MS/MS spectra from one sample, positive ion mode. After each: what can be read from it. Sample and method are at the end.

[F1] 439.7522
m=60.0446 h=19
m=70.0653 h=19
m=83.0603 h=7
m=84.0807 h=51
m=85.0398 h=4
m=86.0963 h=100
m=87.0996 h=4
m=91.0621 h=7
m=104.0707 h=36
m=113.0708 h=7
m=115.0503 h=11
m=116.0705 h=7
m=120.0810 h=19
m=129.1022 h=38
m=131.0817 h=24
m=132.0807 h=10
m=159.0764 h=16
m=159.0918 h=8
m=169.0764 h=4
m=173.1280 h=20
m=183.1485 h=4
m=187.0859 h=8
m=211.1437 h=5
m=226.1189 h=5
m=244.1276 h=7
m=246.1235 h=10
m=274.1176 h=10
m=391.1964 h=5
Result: Fragments with one fitting formula: 173.1280 C8H17N2O2+, 159.0918 C10H11N2+, 159.0764 C6H11N2O3+, 132.0807 C9H10N+, 131.0817 C5H11N2O2+, 129.1022 C6H13N2O+, 120.0810 C8H10N+, 116.0705 C5H10NO2+, 115.0503 C4H7N2O2+, 113.0708 C5H9N2O+, 104.0707 C4H10NO2+, 86.0963 C5H12N+, 84.0807 C5H10N+, 83.0603 C4H7N2+, 70.0653 C4H8N+, 60.0446 C2H6NO+. Commonly read as 120.0810 (phenylalanine immonium), 86.0963 (leucine or isoleucine immonium), 84.0807 (lysine or pipecolate immonium), though other structures fit. RT 4.4 min.

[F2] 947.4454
m=70.0651 h=100 "C4H8N+"
m=86.0964 h=21 "C5H12N+"
m=87.0553 h=4 "C3H7N2O+"
m=88.0392 h=5 "C3H6NO2+"
m=120.0807 h=25 "C8H10N+"
m=130.0647 h=2
m=143.0450 h=3
m=184.0720 h=3
m=185.0560 h=3
m=196.0601 h=6 "C9H10NO4+"
m=201.1231 h=3
m=202.0813 h=3
m=217.1333 h=26 "C13H17N2O+"
m=222.0876 h=3
m=230.0770 h=3
m=233.1652 h=3
m=245.1284 h=12 "C14H17N2O2+"
m=268.0930 h=6
m=310.1025 h=3
m=327.1294 h=6
m=358.2124 h=4 "C20H28N3O3+"
m=457.1715 h=3
m=473.2394 h=9
m=474.1950 h=5
m=587.2812 h=8
m=702.3061 h=3
m=718.3762 h=6
m=815.3927 h=4
Result: Likely formula C42H62N10O15 ([M+H]+, ion C42H63N10O15+). RT 4.4 min.

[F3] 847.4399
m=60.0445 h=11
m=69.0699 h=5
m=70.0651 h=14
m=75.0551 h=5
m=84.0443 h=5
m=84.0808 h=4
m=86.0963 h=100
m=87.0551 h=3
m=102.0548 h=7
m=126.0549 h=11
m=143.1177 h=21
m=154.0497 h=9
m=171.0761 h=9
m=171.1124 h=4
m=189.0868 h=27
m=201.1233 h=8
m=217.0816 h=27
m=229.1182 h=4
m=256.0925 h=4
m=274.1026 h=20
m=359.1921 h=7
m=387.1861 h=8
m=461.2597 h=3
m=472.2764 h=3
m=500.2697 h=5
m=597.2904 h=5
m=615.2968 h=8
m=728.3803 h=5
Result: Fragments with one fitting formula: 171.0761 C7H11N2O3+, 154.0497 C7H8NO3+, 143.1177 C7H15N2O+, 126.0549 C6H8NO2+, 102.0548 C4H8NO2+, 86.0963 C5H12N+, 84.0443 C4H6NO+, 70.0651 C4H8N+, 69.0699 C5H9+, 60.0445 C2H6NO+. Commonly read as 86.0963 (leucine or isoleucine immonium), though other structures fit. RT 4.5 min.

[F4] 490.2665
m=70.0651 h=100 "C4H8N+"
m=86.0963 h=32 "C5H12N+"
m=87.0552 h=3
m=116.0708 h=2
m=120.0807 h=13 "C8H10N+"
m=138.0914 h=4
m=141.1022 h=5 "C7H13N2O+"
m=155.1176 h=6 "C8H15N2O+"
m=183.1128 h=4 "C9H15N2O2+"
m=200.1394 h=12 "C9H18N3O2+"
m=228.1343 h=3
m=229.1546 h=8 "C11H21N2O3+"
m=263.1387 h=49 "C14H19N2O3+"
Result: The ion is C24H36N5O6+. A better scan would help confirm this. RT 4.4 min.

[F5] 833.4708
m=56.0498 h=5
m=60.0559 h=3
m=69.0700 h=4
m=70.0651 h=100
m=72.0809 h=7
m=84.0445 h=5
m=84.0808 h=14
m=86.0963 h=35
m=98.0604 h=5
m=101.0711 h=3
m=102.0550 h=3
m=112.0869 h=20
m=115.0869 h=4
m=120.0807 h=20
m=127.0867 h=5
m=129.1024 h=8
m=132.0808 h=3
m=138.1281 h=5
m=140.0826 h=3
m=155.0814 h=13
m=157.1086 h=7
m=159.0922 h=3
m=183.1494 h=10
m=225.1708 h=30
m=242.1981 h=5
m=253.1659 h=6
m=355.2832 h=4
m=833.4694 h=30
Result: Fragments with one fitting formula: 157.1086 C6H13N4O+, 155.0814 C7H11N2O2+, 129.1024 C6H13N2O+, 120.0807 C8H10N+, 112.0869 C5H10N3+, 86.0963 C5H12N+, 84.0808 C5H10N+, 84.0445 C4H6NO+, 72.0809 C4H10N+, 70.0651 C4H8N+. Commonly read as 120.0807 (phenylalanine immonium), 86.0963 (leucine or isoleucine immonium), 70.0651 (proline immonium), though other structures fit. RT 4.4 min.

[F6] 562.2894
m=69.0698 h=5 "C5H9+"
m=70.0651 h=11 "C4H8N+"
m=86.0963 h=100 "C5H12N+"
m=104.0528 h=3
m=120.0806 h=3
m=150.0582 h=5 "C5H12NO2S+"
m=157.1333 h=17 "C8H17N2O+"
m=185.1282 h=20 "C9H17N2O2+"
m=201.1228 h=2
m=215.1388 h=2
m=229.1180 h=6 "C10H17N2O4+"
m=229.1534 h=2
m=265.0847 h=6
m=298.2123 h=5 "C15H28N3O3+"
m=378.1679 h=4 "C15H28N3O6S+"
m=413.2380 h=3
Result: Ion formula probably C24H44N5O8S+. RT 4.3 min.

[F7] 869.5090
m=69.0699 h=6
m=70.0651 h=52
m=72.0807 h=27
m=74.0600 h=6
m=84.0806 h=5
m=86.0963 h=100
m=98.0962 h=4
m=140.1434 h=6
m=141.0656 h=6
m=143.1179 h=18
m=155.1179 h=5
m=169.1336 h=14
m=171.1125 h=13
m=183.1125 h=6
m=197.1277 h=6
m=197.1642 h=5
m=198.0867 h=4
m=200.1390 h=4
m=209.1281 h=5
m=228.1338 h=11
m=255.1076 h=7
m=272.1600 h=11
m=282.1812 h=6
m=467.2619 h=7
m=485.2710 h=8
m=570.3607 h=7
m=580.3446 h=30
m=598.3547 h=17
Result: Fragments with one fitting formula: 171.1125 C8H15N2O2+, 169.1336 C9H17N2O+, 143.1179 C7H15N2O+, 141.0656 C6H9N2O2+, 140.1434 C9H18N+, 86.0963 C5H12N+, 74.0600 C3H8NO+, 72.0807 C4H10N+, 70.0651 C4H8N+, 69.0699 C5H9+. Commonly read as 86.0963 (leucine or isoleucine immonium), 70.0651 (proline immonium), though other structures fit. RT 4.2 min.

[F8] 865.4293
m=69.0698 h=4 "C5H9+"
m=70.0651 h=8 "C4H8N+"
m=86.0963 h=100 "C5H12N+"
m=88.0393 h=5 "C3H6NO2+"
m=112.1118 h=3
m=120.0807 h=35 "C8H10N+"
m=141.1022 h=3
m=146.0960 h=4 "C10H12N+"
m=156.1013 h=4 "C8H14NO2+"
m=157.1334 h=35 "C8H17N2O+"
m=173.0921 h=3
m=175.0866 h=3
m=183.1129 h=3
m=185.1283 h=14 "C9H17N2O2+"
m=191.1182 h=4
m=201.1232 h=25 "C9H17N2O3+"
m=229.1180 h=10 "C10H17N2O4+"
m=235.1073 h=12 "C12H15N2O3+"
m=263.1026 h=6 "C13H15N2O4+"
m=300.1548 h=14 "C13H22N3O5+"
m=334.1390 h=5 "C16H20N3O5+"
m=344.1448 h=6 "C14H22N3O7+"
m=385.2438 h=4
m=528.2654 h=6
m=562.2504 h=7
m=633.2869 h=6
m=675.3342 h=3
m=746.3743 h=4
Result: Ion formula probably C39H61N8O14+. RT 4.5 min.

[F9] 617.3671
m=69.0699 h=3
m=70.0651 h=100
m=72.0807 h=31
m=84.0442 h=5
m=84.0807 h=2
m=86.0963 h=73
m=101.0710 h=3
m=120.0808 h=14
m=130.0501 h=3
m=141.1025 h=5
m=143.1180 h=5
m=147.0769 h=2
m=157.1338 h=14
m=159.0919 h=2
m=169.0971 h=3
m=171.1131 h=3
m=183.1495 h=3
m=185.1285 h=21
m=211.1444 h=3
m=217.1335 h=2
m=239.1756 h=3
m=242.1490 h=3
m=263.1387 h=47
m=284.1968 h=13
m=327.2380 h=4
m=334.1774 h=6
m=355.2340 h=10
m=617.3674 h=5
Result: Fragments with one fitting formula: 157.1338 C8H17N2O+, 120.0808 C8H10N+, 86.0963 C5H12N+, 84.0442 C4H6NO+, 72.0807 C4H10N+, 70.0651 C4H8N+. Commonly read as 86.0963 (leucine or isoleucine immonium), 70.0651 (proline immonium), though other structures fit. RT 4.5 min.

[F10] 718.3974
m=56.0496 h=4 "C3H6N+"
m=69.0698 h=8 "C5H9+"
m=70.0651 h=24 "C4H8N+"
m=72.0806 h=8 "C4H10N+"
m=74.0599 h=25 "C3H8NO+"
m=75.0552 h=7 "C2H7N2O+"
m=84.0442 h=6 "C4H6NO+"
m=84.0807 h=5 "C5H10N+"
m=86.0963 h=100 "C5H12N+"
m=101.0708 h=6 "C4H9N2O+"
m=110.0708 h=4
m=142.1225 h=3
m=143.1177 h=42 "C7H15N2O+"
m=169.1334 h=3
m=171.1125 h=11 "C8H15N2O2+"
m=187.1438 h=25 "C9H19N2O2+"
m=197.1286 h=3
m=201.1229 h=10 "C9H17N2O3+"
m=215.1385 h=9 "C10H19N2O3+"
m=229.1183 h=6 "C10H17N2O4+"
m=254.1497 h=12 "C12H20N3O3+"
m=272.1599 h=11 "C12H22N3O4+"
m=330.1653 h=8 "C14H24N3O6+"
m=367.2327 h=6
m=482.2598 h=10
m=500.2704 h=10
m=595.3458 h=7
m=613.3560 h=6 "C28H49N6O9+"
Result: Ion formula probably C31H56N7O12+. RT 4.3 min.

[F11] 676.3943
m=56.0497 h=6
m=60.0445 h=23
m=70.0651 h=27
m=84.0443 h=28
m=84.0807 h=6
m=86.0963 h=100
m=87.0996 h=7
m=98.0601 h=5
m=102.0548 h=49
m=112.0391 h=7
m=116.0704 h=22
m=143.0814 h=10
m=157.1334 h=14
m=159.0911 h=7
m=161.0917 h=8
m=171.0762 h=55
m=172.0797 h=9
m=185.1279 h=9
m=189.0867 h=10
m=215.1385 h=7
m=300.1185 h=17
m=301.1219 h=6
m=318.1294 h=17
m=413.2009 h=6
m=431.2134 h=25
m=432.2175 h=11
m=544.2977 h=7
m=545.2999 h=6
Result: Likely formula C30H54N6O11 ([M+H]+, ion C30H55N6O11+). Likely class: Carboxylic acids and derivatives. What was isolated is the M+1 isotope of that ion. RT 4.6 min.

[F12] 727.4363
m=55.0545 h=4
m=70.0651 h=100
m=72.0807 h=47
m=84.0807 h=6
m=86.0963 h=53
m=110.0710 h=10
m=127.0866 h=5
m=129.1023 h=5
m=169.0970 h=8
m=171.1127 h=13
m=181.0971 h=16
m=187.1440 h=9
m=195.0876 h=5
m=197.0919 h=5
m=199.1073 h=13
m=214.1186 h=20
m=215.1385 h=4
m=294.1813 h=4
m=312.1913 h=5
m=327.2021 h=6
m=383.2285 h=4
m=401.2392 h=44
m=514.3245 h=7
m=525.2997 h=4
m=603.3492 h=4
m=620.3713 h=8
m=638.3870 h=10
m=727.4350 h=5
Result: Fragments with one fitting formula: 171.1127 C8H15N2O2+, 169.0970 C8H13N2O2+, 129.1023 C6H13N2O+, 110.0710 C5H8N3+, 86.0963 C5H12N+, 84.0807 C5H10N+, 72.0807 C4H10N+, 70.0651 C4H8N+. Commonly read as 86.0963 (leucine or isoleucine immonium), 70.0651 (proline immonium), though other structures fit. RT 4.4 min.

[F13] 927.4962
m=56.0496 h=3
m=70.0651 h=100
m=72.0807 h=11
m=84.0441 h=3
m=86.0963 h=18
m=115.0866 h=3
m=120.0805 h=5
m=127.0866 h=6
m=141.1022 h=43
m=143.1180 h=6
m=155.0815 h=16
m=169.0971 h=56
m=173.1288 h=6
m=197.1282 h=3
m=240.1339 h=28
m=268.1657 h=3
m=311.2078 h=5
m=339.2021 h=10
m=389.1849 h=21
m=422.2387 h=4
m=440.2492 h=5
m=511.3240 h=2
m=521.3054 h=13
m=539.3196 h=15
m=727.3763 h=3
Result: Fragments with one fitting formula: 173.1288 C8H17N2O2+, 169.0971 C8H13N2O2+, 155.0815 C7H11N2O2+, 143.1180 C7H15N2O+, 141.1022 C7H13N2O+, 127.0866 C6H11N2O+, 86.0963 C5H12N+, 72.0807 C4H10N+, 70.0651 C4H8N+. Commonly read as 86.0963 (leucine or isoleucine immonium), 70.0651 (proline immonium), though other structures fit. RT 4.4 min.

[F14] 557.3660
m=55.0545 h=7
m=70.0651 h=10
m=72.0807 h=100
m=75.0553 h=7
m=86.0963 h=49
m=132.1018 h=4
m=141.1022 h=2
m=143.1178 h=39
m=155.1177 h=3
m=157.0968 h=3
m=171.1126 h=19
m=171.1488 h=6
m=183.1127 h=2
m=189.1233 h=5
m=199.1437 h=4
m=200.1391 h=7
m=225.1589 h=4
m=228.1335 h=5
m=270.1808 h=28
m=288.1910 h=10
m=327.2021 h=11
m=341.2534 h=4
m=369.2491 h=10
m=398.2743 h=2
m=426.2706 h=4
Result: Fragments with one fitting formula: 171.1488 C9H19N2O+, 171.1126 C8H15N2O2+, 143.1178 C7H15N2O+, 86.0963 C5H12N+, 75.0553 C2H7N2O+, 72.0807 C4H10N+, 70.0651 C4H8N+, 55.0545 C4H7+. Commonly read as 86.0963 (leucine or isoleucine immonium), though other structures fit. Ranked ion formulas (unconfirmed): C26H49N6O7+ (100% of fragment height). RT 4.5 min.

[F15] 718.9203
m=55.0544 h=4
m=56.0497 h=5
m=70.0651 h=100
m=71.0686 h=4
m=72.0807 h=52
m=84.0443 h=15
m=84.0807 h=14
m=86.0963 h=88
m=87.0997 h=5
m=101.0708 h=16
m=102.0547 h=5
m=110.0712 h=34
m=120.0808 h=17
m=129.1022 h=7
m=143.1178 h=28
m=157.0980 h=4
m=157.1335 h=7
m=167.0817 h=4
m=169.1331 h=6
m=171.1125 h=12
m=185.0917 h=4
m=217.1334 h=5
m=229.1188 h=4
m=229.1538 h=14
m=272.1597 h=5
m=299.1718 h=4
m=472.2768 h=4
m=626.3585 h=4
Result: Fragments with one fitting formula: 171.1125 C8H15N2O2+, 169.1331 C9H17N2O+, 157.1335 C8H17N2O+, 143.1178 C7H15N2O+, 129.1022 C6H13N2O+, 120.0808 C8H10N+, 110.0712 C5H8N3+, 101.0708 C4H9N2O+, 86.0963 C5H12N+, 84.0807 C5H10N+, 84.0443 C4H6NO+, 72.0807 C4H10N+, 70.0651 C4H8N+, 56.0497 C3H6N+. Commonly read as 120.0808 (phenylalanine immonium), 110.0712 (histidine immonium), 86.0963 (leucine or isoleucine immonium), though other structures fit. RT 4.5 min.

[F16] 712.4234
m=70.0651 h=100 "C4H8N+"
m=84.0443 h=5 "C4H6NO+"
m=86.0963 h=37 "C5H12N+"
m=90.0547 h=3
m=102.0548 h=8 "C4H8NO2+"
m=127.0865 h=18 "C6H11N2O+"
m=155.0813 h=42 "C7H11N2O2+"
m=187.0711 h=4
m=197.1286 h=4 "C10H17N2O2+"
m=199.1803 h=2
m=203.1387 h=3
m=215.1387 h=4
m=243.1340 h=2
m=256.1288 h=5 "C11H18N3O4+"
m=284.1237 h=28 "C12H18N3O5+"
m=369.2109 h=4 "C16H33O9+"
m=397.2074 h=13
m=486.2551 h=76 "C21H36N5O8+"
m=510.2925 h=3
m=623.3743 h=3
m=712.4262 h=3 "C33H58N7O10+ (precursor)"
Result: Likely formula C33H57N7O10 ([M+H]+, ion C33H58N7O10+). RT 4.3 min.

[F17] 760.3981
m=55.0545 h=10 "C4H7+"
m=60.0446 h=9 "C2H6NO+"
m=70.0651 h=50 "C4H8N+"
m=72.0807 h=100 "C4H10N+"
m=86.0963 h=79 "C5H12N+"
m=110.0712 h=7 "C5H8N3+"
m=112.1119 h=11 "C7H14N+"
m=115.0868 h=12 "C5H11N2O+"
m=120.0803 h=9 "C8H10N+"
m=132.0806 h=9 "C9H10N+"
m=143.0814 h=10 "C6H11N2O2+"
m=143.1177 h=11 "C7H15N2O+"
m=144.0806 h=12 "C10H10N+"
m=145.0607 h=9 "C5H9N2O3+"
m=159.0915 h=36 "C10H11N2+"
m=183.1488 h=13 "C10H19N2O+"
m=187.1076 h=7 "C8H15N2O3+"
m=198.0869 h=7 "C8H12N3O3+"
m=211.1439 h=9 "C11H19N2O2+"
m=216.0976 h=7 "C8H14N3O4+"
m=245.0917 h=19 "C13H13N2O3+"
m=262.1179 h=12 "C13H16N3O3+"
m=386.2027 h=8
m=400.2168 h=21 "C16H34NO10+"
m=471.2934 h=15
m=499.2870 h=35 "C22H39N6O7+"
m=685.3657 h=11 "C33H49N8O8+ (loss of C2H5NO2)"
m=760.3959 h=7 "C35H54N9O10+ (precursor)"
Result: Likely formula C35H53N9O10 ([M+H]+, ion C35H54N9O10+). RT 4.3 min.

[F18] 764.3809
m=69.0702 h=3
m=70.0651 h=18 "C4H8N+"
m=72.0807 h=6 "C4H10N+"
m=84.0445 h=2
m=84.0810 h=3
m=86.0963 h=100 "C5H12N+"
m=88.0396 h=3
m=110.0714 h=3
m=120.0807 h=29 "C8H10N+"
m=129.1022 h=2
m=141.1025 h=3
m=156.1020 h=3
m=157.1334 h=37 "C8H17N2O+"
m=185.1283 h=21 "C9H17N2O2+"
m=201.1233 h=26 "C9H17N2O3+"
m=229.1178 h=10 "C10H17N2O4+"
m=235.1079 h=9 "C12H15N2O3+"
m=237.1234 h=5 "C12H17N2O3+"
m=263.1031 h=3
m=300.1549 h=25 "C13H22N3O5+"
m=344.1440 h=6
m=385.2436 h=9
m=413.2390 h=4
m=447.2250 h=3
m=491.2158 h=2
m=528.2646 h=9 "C23H38N5O9+"
m=562.2518 h=8
m=675.3345 h=4 "C32H47N6O10+ (loss of C3H7NO2)"
Result: Ion formula probably C35H54N7O12+. RT 4.5 min.

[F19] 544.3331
m=69.0697 h=3
m=70.0651 h=25 "C4H8N+"
m=72.0807 h=17 "C4H10N+"
m=83.0602 h=3
m=84.0443 h=9 "C4H6NO+"
m=86.0963 h=100 "C5H12N+"
m=102.0550 h=6 "C4H8NO2+"
m=110.0711 h=4
m=120.0807 h=5 "C8H10N+"
m=132.1020 h=4
m=143.1177 h=3
m=155.0813 h=3
m=157.1333 h=13 "C8H17N2O+"
m=185.1283 h=10 "C9H17N2O2+"
m=187.0722 h=4
m=199.1799 h=5 "C11H23N2O+"
m=201.1227 h=4
m=215.1393 h=4 "C10H19N2O3+"
m=227.1754 h=4 "C12H23N2O2+"
m=229.1185 h=5 "C10H17N2O4+"
m=243.1336 h=8 "C11H19N2O4+"
m=300.1558 h=2
m=313.1861 h=2
m=314.1696 h=4 "C14H24N3O5+"
m=342.2015 h=3
m=360.2114 h=3
m=413.2403 h=4
m=544.3340 h=3 "C25H46N5O8+ (precursor)"
Result: Ion formula probably C25H46N5O8+. RT 4.4 min.

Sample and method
Sample origin: Mus musculus
MS platform: Q Exactive
Genotype: wild type
Material: duodenum
Extract: 70% methanol
Study: BAAT knockout mouse metabolome
